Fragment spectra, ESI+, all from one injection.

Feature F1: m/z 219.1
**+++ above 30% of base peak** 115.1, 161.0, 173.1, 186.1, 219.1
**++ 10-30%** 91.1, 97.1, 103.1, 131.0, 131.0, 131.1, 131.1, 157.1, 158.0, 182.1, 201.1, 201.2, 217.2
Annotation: Tentative composition C13H15O3+. A better scan would help confirm this. RT = 2.8 min

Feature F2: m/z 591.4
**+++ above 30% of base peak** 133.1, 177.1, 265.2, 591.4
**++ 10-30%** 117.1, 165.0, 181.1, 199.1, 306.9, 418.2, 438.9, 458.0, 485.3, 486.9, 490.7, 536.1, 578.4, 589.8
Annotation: Tentatively HO-PEG13-OH, OCCOCCOCCOCCOCCOCCOCCOCCOCCOCCOCCOCCOCCO or a related isomer (C26H54O14, [M+H]+). RT = 3.0 min

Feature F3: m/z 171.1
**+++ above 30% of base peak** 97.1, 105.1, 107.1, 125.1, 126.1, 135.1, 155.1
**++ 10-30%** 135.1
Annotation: Ion formula C9H15O3+; adduct and structure open. A better scan would help confirm this. RT = 3.2 min

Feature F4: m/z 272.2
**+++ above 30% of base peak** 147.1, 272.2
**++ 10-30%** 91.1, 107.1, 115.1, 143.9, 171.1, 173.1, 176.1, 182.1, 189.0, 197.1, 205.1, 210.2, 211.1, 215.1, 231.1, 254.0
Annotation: Tentative composition C18H26NO+. A better scan would help confirm this. RT = 3.6 min

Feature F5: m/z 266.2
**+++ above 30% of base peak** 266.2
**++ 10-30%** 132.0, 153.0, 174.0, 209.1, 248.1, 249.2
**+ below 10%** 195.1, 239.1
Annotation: Tentative composition C14H29NNaO2+. This ion alone may not settle the call. RT = 5.5 min

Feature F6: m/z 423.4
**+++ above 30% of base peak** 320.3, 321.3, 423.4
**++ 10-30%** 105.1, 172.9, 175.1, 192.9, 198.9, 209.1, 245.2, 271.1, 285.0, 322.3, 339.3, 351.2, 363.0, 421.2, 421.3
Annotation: Tentative composition C25H47N2O3+. RT = 5.7 min

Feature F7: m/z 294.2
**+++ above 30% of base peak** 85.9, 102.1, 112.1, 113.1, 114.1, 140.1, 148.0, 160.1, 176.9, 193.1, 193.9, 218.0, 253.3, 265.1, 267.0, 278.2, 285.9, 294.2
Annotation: Tentative composition C15H29NNaO3+. This ion alone may not settle the call. RT = 5.9 min

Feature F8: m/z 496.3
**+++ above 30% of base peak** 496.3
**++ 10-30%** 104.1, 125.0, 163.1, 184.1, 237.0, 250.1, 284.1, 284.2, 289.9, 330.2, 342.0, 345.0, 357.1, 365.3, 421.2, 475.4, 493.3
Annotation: Tentative composition C24H51NO7P+. RT = 6.0 min

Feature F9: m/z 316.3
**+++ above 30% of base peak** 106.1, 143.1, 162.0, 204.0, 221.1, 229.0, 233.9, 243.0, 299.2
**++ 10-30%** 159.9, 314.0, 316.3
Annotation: Tentative composition C18H38NO3+. A better scan would help confirm this. RT = 6.1 min

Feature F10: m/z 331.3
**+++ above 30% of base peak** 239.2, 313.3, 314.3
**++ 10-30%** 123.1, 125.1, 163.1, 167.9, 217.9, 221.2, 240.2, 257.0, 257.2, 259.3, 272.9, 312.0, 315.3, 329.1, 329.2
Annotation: A weak lead: MG 16:0, C19H38O4, [M+H]+. RT = 7.3 min

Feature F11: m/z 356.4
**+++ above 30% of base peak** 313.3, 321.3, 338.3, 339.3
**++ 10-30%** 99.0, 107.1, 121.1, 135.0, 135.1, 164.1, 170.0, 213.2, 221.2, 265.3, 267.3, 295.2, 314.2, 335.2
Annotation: Tentative composition C22H46NO2+. RT = 7.3 min

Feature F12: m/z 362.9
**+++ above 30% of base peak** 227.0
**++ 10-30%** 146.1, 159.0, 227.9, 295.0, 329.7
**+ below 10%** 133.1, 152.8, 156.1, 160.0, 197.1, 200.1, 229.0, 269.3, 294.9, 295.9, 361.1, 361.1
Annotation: Likely inorganic or metal-containing ion. (p = 0.80). RT = 9.9 min

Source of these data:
Source: Homo sapiens
Mass spectrometer: maXis
Extract: ethanol-water (1:1)
Method: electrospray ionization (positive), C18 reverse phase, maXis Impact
Material: skin swab
Clinical group: healthy
Data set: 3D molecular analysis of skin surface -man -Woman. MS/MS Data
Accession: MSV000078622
